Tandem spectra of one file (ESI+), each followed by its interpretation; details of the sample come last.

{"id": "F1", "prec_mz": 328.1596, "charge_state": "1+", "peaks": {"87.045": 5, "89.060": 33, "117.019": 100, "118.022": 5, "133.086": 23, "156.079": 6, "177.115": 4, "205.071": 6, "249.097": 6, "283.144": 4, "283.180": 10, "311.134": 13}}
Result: Tentatively O=C(O)C(=O)OCCOCCOCCOCCOCCO (C12H22O9, [M+NH4]+). (p = 0.67). tR 45 s.
Peaks: 89.060: C4H9O2+ | 117.019: C4H5O4+ | 249.097: C10H17O7+ | 311.134: C12H23O9+
Possible structures for C12H22O9 [M+NH4]+ (probability): O=C(O)C(=O)OCCOCCOCCOCCOCCO 0.67 | not listed 0.33

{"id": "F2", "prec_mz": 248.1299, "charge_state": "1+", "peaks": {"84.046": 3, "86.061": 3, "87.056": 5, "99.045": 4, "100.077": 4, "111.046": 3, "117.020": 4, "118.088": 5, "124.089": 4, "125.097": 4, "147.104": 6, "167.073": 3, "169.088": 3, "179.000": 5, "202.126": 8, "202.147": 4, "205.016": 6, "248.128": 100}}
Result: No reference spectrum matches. Formula: undetermined. Precursor loses CH2O2 to 202.126. Low-mass fragments fit 125.097 C8H13O+, 99.045 C5H7O2+. tR 35 s.

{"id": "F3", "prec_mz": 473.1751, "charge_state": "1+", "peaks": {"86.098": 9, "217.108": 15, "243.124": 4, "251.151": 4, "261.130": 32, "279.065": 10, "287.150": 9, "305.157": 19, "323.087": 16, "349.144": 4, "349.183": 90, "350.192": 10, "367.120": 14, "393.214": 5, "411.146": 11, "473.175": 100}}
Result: Likely formula C16H35O12P ([M+Na]+, ion C16H35NaO12P+). (p = 0.80). tR 90 s.
Peaks: 217.108: C10H17O5+ | 243.124: C12H19O5+ | 261.130: C10H22NaO6+ | 287.150: C14H23O6+ | 305.157: C12H26NaO7+ | 323.087: C10H21NaO8P+ | 349.183: C14H30NaO8+ | 473.175: C16H35NaO12P+ (precursor)
Possible structures for C16H35O12P [M+Na]+ (probability): O=P(O)(O)OCCOCCOCCOCCOCCOCCOCCOCCO (in silico) 0.14 | not listed 0.86

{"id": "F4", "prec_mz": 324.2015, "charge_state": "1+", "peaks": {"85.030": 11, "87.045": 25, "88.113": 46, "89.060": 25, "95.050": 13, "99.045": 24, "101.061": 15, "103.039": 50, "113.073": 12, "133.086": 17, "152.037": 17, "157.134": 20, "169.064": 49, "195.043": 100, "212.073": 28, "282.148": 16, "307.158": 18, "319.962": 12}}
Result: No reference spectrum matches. Formula: undetermined. Low-mass fragments fit 103.039 C4H7O3+, 99.045 C5H7O2+, 95.050 C6H7O+, 89.060 C4H9O2+, 88.113 C5H14N+, 87.045 C4H7O2+. Commonly read as 89.060 (polyethylene glycol unit), though other structures fit. tR 118 s.

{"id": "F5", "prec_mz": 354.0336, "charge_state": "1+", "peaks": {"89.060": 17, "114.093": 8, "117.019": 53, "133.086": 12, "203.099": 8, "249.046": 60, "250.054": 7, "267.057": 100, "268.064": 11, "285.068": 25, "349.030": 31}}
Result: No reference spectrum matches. Formula: undetermined. Low-mass fragments fit 117.019 C4H5O4+, 89.060 C4H9O2+. Commonly read as 89.060 (polyethylene glycol unit), though other structures fit. tR 65 s.

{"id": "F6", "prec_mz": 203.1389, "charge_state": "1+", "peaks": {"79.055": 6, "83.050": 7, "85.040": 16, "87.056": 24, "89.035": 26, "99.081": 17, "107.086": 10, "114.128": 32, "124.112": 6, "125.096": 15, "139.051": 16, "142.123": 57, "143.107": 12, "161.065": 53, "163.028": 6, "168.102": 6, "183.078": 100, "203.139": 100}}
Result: The ion is C9H19N2O3+. (p = 0.99). tR 121 s.
Peaks: 79.055: C6H7+ | 83.050: C5H7O+ | 85.040: C3H5N2O+ | 87.056: C3H7N2O+ | 89.035: C2H5N2O2+ | 99.081: C6H11O+ | 107.086: C8H11+ | 114.128: C7H16N+ | 124.112: C8H14N+ | 125.096: C8H13O+ | 142.123: C8H16NO+ | 143.107: C8H15O2+ | 168.102: C9H14NO2+ | 203.139: C9H19N2O3+ (precursor)

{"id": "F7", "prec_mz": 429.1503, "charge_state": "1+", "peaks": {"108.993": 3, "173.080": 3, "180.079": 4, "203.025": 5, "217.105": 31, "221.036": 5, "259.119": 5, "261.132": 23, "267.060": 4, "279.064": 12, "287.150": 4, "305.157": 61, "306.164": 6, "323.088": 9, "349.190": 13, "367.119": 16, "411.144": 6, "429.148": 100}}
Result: Tentative composition C14H31NaO11P+. Another ion of the same compound would help confirm this. (p = 0.70). tR 55 s.
Peaks: 173.080: C6H14NaO4+ | 217.105: C8H18NaO5+ | 221.036: C11H10O3P+ | 259.119: C12H19O6+ | 261.132: C10H22NaO6+ | 267.060: C7H17NaO7P+ | 305.157: C12H26NaO7+ | 429.148: C14H31NaO11P+ (precursor)

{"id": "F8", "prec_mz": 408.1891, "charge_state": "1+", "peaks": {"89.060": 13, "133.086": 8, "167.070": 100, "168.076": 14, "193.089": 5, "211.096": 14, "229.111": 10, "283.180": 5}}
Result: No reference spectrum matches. Formula: undetermined. Low-mass fragments fit 89.060 C4H9O2+. tR 49 s.

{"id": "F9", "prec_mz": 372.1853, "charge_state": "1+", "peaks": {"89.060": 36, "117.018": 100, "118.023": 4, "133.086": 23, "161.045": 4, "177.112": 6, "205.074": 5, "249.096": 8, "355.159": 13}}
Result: Likely formula C14H26O10 ([M+NH4]+, ion C14H30NO10+). (p = 0.89). tR 84 s.
Peaks: 89.060: C4H9O2+ | 117.018: C4H5O4+ | 161.045: C6H9O5+
Possible structures for C14H26O10 [M+NH4]+ (probability): O=C(O)C(=O)OCCOCCOCCOCCOCCOCCO (in silico) 0.22 | not listed 0.78

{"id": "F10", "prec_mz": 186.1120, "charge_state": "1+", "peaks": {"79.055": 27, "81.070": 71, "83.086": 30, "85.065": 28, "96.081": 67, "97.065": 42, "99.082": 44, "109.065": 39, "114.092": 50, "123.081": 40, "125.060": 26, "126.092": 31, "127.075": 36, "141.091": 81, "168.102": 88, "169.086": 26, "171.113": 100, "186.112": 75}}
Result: The ion is C9H16NO3+. (p = 0.98). tR 51 s.
Peaks: 79.055: C6H7+ | 81.070: C6H9+ | 83.086: C6H11+ | 85.065: C5H9O+ | 96.081: C6H10N+ | 97.065: C6H9O+ | 109.065: C7H9O+ | 114.092: C6H12NO+ | 123.081: C8H11O+ | 125.060: C7H9O2+ | 126.092: C7H12NO+ | 127.075: C7H11O2+ | 141.091: C8H13O2+ | 168.102: C9H14NO2+ | 169.086: C9H13O3+ | 186.112: C9H16NO3+ (precursor)

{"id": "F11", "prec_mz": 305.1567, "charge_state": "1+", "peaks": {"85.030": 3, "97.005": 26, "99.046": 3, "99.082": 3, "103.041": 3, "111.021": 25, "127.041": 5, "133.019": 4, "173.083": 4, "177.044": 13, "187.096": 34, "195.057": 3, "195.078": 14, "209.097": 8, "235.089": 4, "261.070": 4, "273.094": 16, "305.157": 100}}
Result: Tentatively Hexaethylene glycol, OCCOCCOCCOCCOCCOCCO (C12H26O7, [M+Na]+). Another ion of the same compound would help confirm this. (p = 0.64). tR 71 s.
Peaks: 187.096: C9H15O4+ | 305.157: C12H26NaO7+ (precursor)

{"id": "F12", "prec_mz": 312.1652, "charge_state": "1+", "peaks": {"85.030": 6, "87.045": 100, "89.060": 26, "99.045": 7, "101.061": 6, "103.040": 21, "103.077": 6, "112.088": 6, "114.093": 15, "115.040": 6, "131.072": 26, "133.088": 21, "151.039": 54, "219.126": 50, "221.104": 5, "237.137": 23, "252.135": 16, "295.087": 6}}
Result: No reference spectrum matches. Formula: undetermined. Low-mass fragments fit 89.060 C4H9O2+, 87.045 C4H7O2+. Commonly read as 89.060 (polyethylene glycol unit), though other structures fit. tR 70 s.

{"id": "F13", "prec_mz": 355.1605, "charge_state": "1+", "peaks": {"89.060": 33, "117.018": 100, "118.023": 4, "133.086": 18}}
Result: Tentative composition C14H27O10+. Another ion of the same compound would help confirm this. (p = 0.81). tR 82 s.
Peaks: 89.060: C4H9O2+ | 117.018: C4H5O4+

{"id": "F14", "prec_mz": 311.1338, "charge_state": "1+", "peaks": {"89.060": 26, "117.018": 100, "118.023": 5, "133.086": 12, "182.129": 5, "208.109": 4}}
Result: Likely formula C12H22O9 ([M+H]+, ion C12H23O9+). Class: Carboxylic acids and derivatives. (p = 0.83). tR 48 s.
Peaks: 89.060: C4H9O2+ | 117.018: C4H5O4+

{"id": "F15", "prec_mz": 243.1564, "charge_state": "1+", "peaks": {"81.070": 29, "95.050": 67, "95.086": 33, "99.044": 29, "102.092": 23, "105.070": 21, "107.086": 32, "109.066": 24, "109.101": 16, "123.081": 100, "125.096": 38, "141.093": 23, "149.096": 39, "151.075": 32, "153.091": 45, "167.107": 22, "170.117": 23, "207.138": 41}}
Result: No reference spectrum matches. Formula: undetermined. tR 124 s.

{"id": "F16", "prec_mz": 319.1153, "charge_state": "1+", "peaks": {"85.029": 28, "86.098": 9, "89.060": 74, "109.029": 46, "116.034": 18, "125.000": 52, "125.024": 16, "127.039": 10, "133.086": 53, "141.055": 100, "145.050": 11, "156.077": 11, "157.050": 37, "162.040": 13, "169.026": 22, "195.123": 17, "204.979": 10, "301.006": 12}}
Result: Likely formula C10H23O9P ([M+H]+, ion C10H24O9P+). (p = 0.77). tR 34 s.
Peaks: 85.029: C4H5O2+ | 89.060: C4H9O2+ | 109.029: C6H5O2+ | 125.000: C2H6O4P+ | 125.024: C6H5O3+ | 127.039: C6H7O3+ | 141.055: C7H9O3+ | 145.050: C6H9O4+ | 157.050: C7H9O4+ | 169.026: C4H10O5P+ | 195.123: C8H19O5+
Possible structures for C10H23O9P [M+H]+ (probability): O=P(O)(O)OCCOCCOCCOCCOCCO (in silico) 0.21 | not listed 0.79

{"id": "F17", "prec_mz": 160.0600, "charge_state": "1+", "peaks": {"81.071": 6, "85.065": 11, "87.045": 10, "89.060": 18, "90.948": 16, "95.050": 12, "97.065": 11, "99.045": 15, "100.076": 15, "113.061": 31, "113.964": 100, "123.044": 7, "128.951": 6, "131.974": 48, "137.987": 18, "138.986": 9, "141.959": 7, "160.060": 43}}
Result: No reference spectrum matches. Formula: undetermined. Low-mass fragments fit 100.076 C5H10NO+, 99.045 C5H7O2+, 97.065 C6H9O+, 95.050 C6H7O+, 89.060 C4H9O2+, 87.045 C4H7O2+, 85.065 C5H9O+, 81.071 C6H9+. Commonly read as 89.060 (polyethylene glycol unit), though other structures fit. tR 39 s.

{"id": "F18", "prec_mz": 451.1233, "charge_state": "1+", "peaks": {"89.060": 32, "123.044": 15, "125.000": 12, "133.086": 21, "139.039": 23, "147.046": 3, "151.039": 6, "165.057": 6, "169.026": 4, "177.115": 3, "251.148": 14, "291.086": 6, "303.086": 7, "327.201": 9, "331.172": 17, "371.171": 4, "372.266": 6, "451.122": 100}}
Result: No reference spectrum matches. Formula: undetermined. Low-mass fragments fit 139.039 C7H7O3+, 123.044 C7H7O2+, 89.060 C4H9O2+. Commonly read as 89.060 (polyethylene glycol unit), though other structures fit. tR 89 s.

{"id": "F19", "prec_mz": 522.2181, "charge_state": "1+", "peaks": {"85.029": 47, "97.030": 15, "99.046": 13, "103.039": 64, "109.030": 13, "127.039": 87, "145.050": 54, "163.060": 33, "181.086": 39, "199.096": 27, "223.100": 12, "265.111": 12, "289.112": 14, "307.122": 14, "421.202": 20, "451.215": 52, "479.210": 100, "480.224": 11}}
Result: Likely formula C22H32O13 ([M+NH4]+, ion C22H36NO13+). (p = 0.94). tR 124 s.
Peaks: 85.029: C4H5O2+ | 103.039: C4H7O3+ | 127.039: C6H7O3+ | 145.050: C6H9O4+ | 163.060: C6H11O5+ | 181.086: C10H13O3+ | 199.096: C10H15O4+ | 223.100: C15H13NO+• | 265.111: C17H15NO2+•

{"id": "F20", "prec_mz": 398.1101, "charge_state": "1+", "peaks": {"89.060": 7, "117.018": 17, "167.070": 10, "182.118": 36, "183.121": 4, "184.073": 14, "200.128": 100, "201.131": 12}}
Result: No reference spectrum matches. Ranked ion formulas (unconfirmed): C14H24NO10S+, score 0.12. Low-mass fragments fit 117.018 C4H5O4+, 89.060 C4H9O2+. tR 107 s.

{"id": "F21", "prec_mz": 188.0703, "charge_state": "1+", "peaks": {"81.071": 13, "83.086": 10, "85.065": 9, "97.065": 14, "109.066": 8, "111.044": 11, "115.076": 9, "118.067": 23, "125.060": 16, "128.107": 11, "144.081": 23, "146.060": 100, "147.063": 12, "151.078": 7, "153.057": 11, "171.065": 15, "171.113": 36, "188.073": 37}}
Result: The ion is C11H10NO2+. tR 62 s.

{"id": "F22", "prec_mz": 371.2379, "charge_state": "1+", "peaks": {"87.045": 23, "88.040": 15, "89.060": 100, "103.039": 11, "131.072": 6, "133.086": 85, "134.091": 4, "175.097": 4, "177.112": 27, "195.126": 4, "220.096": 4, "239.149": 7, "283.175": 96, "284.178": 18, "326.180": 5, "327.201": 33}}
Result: Likely formula C15H31NO8 ([M+NH4]+, ion C15H35N2O8+). (p = 0.88). tR 107 s.
Peaks: 87.045: C4H7O2+ | 88.040: C3H6NO2+ | 89.060: C4H9O2+ | 103.039: C4H7O3+ | 175.097: C8H15O4+ | 239.149: C10H23O6+ | 283.175: C12H27O7+ | 327.201: C14H31O8+
Possible structures for C15H31NO8 [M+NH4]+ (probability): CC(N)C(=O)OCCOCCOCCOCCOCCOCCO (in silico) 0.07 | CCNC(=O)OCCOCCOCCOCCOCCOCCO (in silico) 0.06 | not listed 0.87

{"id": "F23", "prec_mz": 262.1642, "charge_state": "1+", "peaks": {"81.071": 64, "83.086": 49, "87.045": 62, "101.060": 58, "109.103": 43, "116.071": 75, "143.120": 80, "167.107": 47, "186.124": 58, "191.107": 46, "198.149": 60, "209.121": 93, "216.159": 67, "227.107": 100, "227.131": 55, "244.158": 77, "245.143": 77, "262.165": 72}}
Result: Tentative composition C12H24NO5+. A better scan would help confirm this. Much of the strong signal is not assigned to this ion. tR 121 s.

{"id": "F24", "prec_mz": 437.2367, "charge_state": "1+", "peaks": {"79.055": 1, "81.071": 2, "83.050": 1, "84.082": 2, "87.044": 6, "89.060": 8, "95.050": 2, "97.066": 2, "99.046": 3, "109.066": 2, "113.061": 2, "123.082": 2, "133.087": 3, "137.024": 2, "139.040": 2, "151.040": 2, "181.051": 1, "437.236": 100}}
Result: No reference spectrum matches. Formula: undetermined. Low-mass fragments fit 139.040 C7H7O3+, 89.060 C4H9O2+, 87.044 C4H7O2+. Commonly read as 89.060 (polyethylene glycol unit), though other structures fit. tR 135 s.

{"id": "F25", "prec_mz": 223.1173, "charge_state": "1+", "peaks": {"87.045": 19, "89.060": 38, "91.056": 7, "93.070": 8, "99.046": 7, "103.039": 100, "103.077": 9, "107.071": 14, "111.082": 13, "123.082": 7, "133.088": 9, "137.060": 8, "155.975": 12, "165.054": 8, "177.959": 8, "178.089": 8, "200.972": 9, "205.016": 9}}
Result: Likely formula C9H18O6 ([M+H]+, ion C9H19O6+). A better scan would help confirm this. (p = 0.73). tR 71 s.
Peaks: 87.045: C4H7O2+ | 89.060: C4H9O2+ | 93.070: C7H9+ | 103.039: C4H7O3+ | 107.071: C4H11O3+ | 137.060: C8H9O2+

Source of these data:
Source: Homo sapiens
Acquired on: Q Exactive
Preparation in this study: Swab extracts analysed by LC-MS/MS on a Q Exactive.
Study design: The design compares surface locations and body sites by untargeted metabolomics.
Material: skin swab
Data set: MS Human habitat Group 3
Accession: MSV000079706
